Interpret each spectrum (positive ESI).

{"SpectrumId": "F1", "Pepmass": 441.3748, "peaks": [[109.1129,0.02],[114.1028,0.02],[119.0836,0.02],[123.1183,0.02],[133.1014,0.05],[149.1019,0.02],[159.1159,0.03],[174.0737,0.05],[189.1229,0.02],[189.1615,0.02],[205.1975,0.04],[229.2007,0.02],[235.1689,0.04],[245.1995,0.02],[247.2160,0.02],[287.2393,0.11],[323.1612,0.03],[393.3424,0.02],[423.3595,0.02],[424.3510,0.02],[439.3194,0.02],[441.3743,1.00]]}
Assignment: Tentative composition C30H49O2+. This scan alone may not settle the call. Eluted at 475 s.

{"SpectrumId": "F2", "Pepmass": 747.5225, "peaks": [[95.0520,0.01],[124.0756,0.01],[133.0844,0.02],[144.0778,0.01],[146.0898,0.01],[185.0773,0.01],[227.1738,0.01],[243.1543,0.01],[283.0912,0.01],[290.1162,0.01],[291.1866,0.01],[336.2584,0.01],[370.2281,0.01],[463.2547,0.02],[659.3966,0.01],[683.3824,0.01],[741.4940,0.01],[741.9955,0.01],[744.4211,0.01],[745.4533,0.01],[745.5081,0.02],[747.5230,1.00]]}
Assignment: Tentative composition C38H76NaO12+. This scan alone may not settle the call. Eluted at 473 s.

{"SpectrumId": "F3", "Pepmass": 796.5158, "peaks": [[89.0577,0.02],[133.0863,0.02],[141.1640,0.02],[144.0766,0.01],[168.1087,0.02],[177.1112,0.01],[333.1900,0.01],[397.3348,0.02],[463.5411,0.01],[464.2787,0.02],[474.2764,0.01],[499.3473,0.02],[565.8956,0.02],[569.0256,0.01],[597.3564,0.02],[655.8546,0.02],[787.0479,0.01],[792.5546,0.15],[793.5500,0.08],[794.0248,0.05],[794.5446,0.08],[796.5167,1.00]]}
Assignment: By mass alone: 144.0766 C5H10N3O2+, 141.1640 C10H21+, 133.0863 C6H13O3+. No confident formula. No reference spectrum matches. Eluted at 472 s.
